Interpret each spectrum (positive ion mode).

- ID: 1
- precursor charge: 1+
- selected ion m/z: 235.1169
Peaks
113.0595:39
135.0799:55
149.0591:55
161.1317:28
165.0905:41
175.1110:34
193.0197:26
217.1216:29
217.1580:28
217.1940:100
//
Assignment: Unknown. Elutes at 12.1 min.

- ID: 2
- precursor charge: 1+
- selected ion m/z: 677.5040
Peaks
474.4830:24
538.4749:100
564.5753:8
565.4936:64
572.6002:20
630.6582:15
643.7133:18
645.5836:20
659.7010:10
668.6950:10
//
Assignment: Ion formula probably C37H74O8P+. A better scan would help confirm this. Elutes at 12.1 min.

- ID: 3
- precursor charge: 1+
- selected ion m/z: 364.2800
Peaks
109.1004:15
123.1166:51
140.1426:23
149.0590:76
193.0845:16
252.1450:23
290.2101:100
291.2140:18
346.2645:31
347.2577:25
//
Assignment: Ion formula probably C22H38NO3+. A better scan would help confirm this. (p = 0.85). Elutes at 12.1 min.
Peak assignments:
  347.2577 C22H35O3+ (NH3 lost)
  290.2101 C18H28NO2+ (C4H10O lost)
  193.0845 C11H13O3+
  149.0590 C9H9O2+
  140.1426 C9H18N+
  123.1166 C9H15+
  109.1004 C8H13+

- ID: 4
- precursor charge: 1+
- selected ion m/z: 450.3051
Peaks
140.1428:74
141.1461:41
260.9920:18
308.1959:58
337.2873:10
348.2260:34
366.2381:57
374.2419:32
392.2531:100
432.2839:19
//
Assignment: Ion formula probably C23H40N5O4+. (p = 0.51). Elutes at 12.3 min.
Peak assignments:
  392.2531 C21H34N3O4+ (C2H6N2 lost)
  374.2419 C21H32N3O3+ (C2H8N2O lost)
  366.2381 C19H32N3O4+ (C4H8N2 lost)
  348.2260 C19H30N3O3+
  308.1959 C16H26N3O3+
  140.1428 C9H18N+

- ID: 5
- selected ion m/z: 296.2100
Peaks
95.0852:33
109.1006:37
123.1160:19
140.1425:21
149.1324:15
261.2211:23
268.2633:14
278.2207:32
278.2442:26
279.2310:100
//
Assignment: Low-mass fragments fit 149.1324 C11H17+, 140.1425 C9H18N+, 123.1160 C9H15+, 109.1006 C8H13+, 95.0852 C7H11+. Elutes at 12.3 min.

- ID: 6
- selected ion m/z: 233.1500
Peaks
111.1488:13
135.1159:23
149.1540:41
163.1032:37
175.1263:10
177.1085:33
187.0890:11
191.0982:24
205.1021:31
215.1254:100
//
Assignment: The ion is C13H22NaO2+. This ion alone may not settle the call. Much of the strong signal is not assigned to this ion. Elutes at 12.4 min.

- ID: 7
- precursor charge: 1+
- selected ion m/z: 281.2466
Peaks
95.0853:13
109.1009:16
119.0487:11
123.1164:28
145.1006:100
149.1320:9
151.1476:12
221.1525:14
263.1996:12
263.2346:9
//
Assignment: Ion C18H33O2+, likely [M+H]+ of C18H32O2; structure open. (p = 0.74). Elutes at 12.4 min.
Peak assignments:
  263.2346 C18H31O+ (H2O lost)
  151.1476 C11H19+
  149.1320 C11H17+
  145.1006 C11H13+
  123.1164 C9H15+
  109.1009 C8H13+
  95.0853 C7H11+

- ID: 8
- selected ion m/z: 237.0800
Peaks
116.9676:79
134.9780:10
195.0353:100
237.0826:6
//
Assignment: Reads as calcium adduct ion (CaC8H21O3S+). A better scan would help confirm this. (p = 0.84). Elutes at 12.4 min.

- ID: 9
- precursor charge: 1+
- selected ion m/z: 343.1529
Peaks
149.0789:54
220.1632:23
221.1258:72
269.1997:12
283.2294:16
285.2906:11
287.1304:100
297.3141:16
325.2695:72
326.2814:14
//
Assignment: Ion formula probably C20H23O5+. Much of the strong signal is not assigned to this ion. Elutes at 12.5 min.

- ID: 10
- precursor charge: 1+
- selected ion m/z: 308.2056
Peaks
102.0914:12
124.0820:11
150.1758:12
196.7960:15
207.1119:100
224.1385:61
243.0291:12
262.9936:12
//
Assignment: No confident match or formula. Elutes at 12.6 min.

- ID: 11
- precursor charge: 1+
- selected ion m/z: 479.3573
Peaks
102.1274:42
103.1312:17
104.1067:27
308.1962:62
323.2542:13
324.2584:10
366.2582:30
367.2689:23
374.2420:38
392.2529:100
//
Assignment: Low-mass fragments fit 104.1067 C5H14NO+, 102.1274 C6H16N+. Elutes at 12.6 min.

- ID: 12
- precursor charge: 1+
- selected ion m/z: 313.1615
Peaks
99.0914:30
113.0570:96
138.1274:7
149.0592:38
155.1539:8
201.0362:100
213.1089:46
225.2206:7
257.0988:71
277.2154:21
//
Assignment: Ion C14H26NaO6+, likely [M+Na]+ of C14H26O6; structure open. (p = 0.72). Elutes at 12.7 min.
Candidates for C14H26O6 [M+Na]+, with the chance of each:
  CC(C)(C)OC(=O)OCCCCOC(=O)OC(C)(C)C (in silico) 14%
  not listed 86%
Peak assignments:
  257.0988 C10H18NaO6+ (C4H8 lost)
  213.1089 C9H18NaO4+
  201.0362 C6H10NaO6+
  149.0592 C9H9O2+
  113.0570 C4H10NaO2+

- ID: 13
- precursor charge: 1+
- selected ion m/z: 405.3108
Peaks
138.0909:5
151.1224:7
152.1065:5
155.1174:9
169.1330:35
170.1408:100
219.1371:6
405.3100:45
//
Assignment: Low-mass fragments fit 151.1224 C9H15N2+. Ranked ion formulas (unconfirmed): C24H41N2O3+ (score 0.15, explains 87%). Elutes at 12.7 min.

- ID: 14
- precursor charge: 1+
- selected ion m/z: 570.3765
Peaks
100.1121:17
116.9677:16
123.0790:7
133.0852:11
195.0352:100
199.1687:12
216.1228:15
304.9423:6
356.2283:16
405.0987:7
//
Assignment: Low-mass fragments fit 100.1121 C6H14N+. Ranked ion formulas (unconfirmed): C27H57NO9P+ (score 0.08, explains 76%). Elutes at 12.7 min.

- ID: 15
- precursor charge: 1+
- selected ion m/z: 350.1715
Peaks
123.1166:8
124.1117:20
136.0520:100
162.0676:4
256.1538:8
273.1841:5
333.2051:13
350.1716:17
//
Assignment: Low-mass fragments fit 124.1117 C8H14N+, 123.1166 C9H15+. Elutes at 12.7 min.

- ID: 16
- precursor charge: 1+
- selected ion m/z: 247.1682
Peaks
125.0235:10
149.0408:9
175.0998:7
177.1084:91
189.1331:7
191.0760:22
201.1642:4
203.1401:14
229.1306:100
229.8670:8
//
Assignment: The ion is C16H23O2+. A better scan would help confirm this. Much of the strong signal is not assigned to this ion. Elutes at 12.8 min.

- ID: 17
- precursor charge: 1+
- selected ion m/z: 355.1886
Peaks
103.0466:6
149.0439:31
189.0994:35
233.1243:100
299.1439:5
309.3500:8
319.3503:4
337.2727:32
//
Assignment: The ion is C22H27O4+. A better scan would help confirm this. Much of the strong signal is not assigned to this ion. Elutes at 12.8 min.

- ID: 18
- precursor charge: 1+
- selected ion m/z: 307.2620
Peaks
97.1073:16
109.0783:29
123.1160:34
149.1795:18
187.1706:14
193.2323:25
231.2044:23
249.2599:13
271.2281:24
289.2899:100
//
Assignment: Ion formula probably C20H35O2+. Much of the strong signal is not assigned to this ion. Elutes at 13.0 min.

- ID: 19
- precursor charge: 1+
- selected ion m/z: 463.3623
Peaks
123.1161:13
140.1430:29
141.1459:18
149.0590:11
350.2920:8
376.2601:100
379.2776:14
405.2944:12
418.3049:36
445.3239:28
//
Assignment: Precursor loses C2H7N to 418.3049. Low-mass fragments fit 140.1430 C9H18N+, 123.1161 C9H15+. Elutes at 13.0 min.

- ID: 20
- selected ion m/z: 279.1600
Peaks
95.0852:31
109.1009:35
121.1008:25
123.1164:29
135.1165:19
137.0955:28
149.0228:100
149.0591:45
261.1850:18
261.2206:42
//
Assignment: Ion C16H23O4+, likely [M+H]+ of C16H22O4; structure open. A better scan would help confirm this. (p = 0.90). Elutes at 13.1 min.
Candidates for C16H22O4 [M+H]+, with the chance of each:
  Dibutyl phthalate, CCCCOC(=O)c1ccccc1C(=O)OCCCC 14%
  Diisobutyl phthalate, CC(C)COC(=O)c1ccccc1C(=O)OCC(C)C 8%
  Octyl hydrogen phthalate, CCCCCCCCOC(=O)c1ccccc1C(=O)O 7%
  MEHP, CCCCC(CC)COC(=O)c1ccccc1C(=O)O 3%
  not listed 68%
Peak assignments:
  149.0591 C9H9O2+
  149.0228 C8H5O3+
  137.0955 C9H13O+
  135.1165 C10H15+
  123.1164 C9H15+
  121.1008 C9H13+
  109.1009 C8H13+
  95.0852 C7H11+

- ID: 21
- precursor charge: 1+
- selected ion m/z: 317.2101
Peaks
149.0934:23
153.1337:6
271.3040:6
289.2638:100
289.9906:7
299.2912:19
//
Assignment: The ion is C20H29O3+. A better scan would help confirm this. Much of the strong signal is not assigned to this ion. Elutes at 13.1 min.

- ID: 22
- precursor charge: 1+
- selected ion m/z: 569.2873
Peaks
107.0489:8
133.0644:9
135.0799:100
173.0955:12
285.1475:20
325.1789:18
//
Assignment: [M+H]+ of C36H40O6; a weak lead is CC(C)(c1ccc(O)cc1)c1ccc(OCC(O)COc2ccc(C(C)(C)c3ccc(OCC4CO4)cc3)cc2)cc1 or something close to it. (p = 0.51). Elutes at 13.3 min.
Candidates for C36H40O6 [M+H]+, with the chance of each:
  CC1(C)c2ccc(cc2)OCC(O)COc2ccc(cc2)C(C)(C)c2ccc(cc2)OCC(O)COc2ccc1cc2 30%
  CC(C)(c1ccc(O)cc1)c1ccc(OCC(O)COc2ccc(C(C)(C)c3ccc(OCC4CO4)cc3)cc2)cc1 25%
  not listed 45%
Peak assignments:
  325.1789 C21H25O3+
  285.1475 C18H21O3+
  173.0955 C12H13O+
  135.0799 C9H11O+
  133.0644 C9H9O+
  107.0489 C7H7O+

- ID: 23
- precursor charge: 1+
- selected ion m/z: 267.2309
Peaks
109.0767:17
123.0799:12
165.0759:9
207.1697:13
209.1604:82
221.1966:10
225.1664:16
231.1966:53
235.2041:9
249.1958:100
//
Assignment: The ion is C17H31O2+. A better scan would help confirm this. Much of the strong signal is not assigned to this ion. Elutes at 13.4 min.

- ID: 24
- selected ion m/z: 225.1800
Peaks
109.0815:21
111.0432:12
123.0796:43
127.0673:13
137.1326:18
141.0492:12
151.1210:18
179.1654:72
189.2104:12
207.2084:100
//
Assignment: No confident match or formula. Elutes at 13.5 min.

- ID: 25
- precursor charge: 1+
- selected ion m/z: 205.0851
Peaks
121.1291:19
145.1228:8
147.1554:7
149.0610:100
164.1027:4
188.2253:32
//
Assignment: The ion is C12H13O3+. A better scan would help confirm this. Elutes at 13.6 min.

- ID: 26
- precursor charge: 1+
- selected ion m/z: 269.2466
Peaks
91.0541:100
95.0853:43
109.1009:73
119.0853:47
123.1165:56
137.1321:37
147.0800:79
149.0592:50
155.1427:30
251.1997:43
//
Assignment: Ion C17H33O2+, likely [M+H]+ of C17H32O2; structure open. (p = 0.83). Elutes at 13.6 min.
Peak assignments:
  155.1427 C10H19O+
  137.1321 C10H17+
  123.1165 C9H15+
  119.0853 C9H11+
  109.1009 C8H13+
  95.0853 C7H11+
  91.0541 C7H7+

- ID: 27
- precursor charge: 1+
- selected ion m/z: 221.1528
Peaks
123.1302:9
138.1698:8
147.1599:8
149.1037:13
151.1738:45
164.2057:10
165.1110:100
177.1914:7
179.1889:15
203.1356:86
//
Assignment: The ion is C14H21O2+. A better scan would help confirm this. Much of the strong signal is not assigned to this ion. Elutes at 13.6 min.

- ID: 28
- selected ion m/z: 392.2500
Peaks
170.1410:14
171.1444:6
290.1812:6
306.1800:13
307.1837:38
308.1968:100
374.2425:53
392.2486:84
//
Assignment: Ranked ion formulas (unconfirmed): C19H35N3NaO4+ (score 0.25, explains 94%). Elutes at 13.7 min.

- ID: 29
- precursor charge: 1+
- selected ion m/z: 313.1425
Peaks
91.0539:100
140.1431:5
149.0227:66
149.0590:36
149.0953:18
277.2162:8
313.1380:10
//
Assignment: [M+H]+ of C19H20O4; probably Benzyl butyl phthalate, CCCCOC(=O)c1ccccc1C(=O)OCc1ccccc1 or a near isomer. (p = 0.72). Elutes at 13.7 min.
Candidates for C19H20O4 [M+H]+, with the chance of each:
  Benzyl butyl phthalate, CCCCOC(=O)c1ccccc1C(=O)OCc1ccccc1 72%
  not listed 28%
Peak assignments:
  149.0953 C10H13O+
  149.0590 C9H9O2+
  149.0227 C8H5O3+
  91.0539 C7H7+

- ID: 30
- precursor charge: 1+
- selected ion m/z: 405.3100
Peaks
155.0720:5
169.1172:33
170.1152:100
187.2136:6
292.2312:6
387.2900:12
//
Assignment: Ion formula probably C24H41N2O3+. A better scan would help confirm this. Much of the strong signal is not assigned to this ion. Elutes at 13.8 min.

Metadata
Species: Homo sapiens
MS platform: LTQ Orbitrap Velos
Sample: time: 36 h; material: primary human airway epithelial cells; treatment: mock infection; method: lipidomics LC-MS/MS positive mode, HSS T3 column, LTQ Orbitrap Velos
Data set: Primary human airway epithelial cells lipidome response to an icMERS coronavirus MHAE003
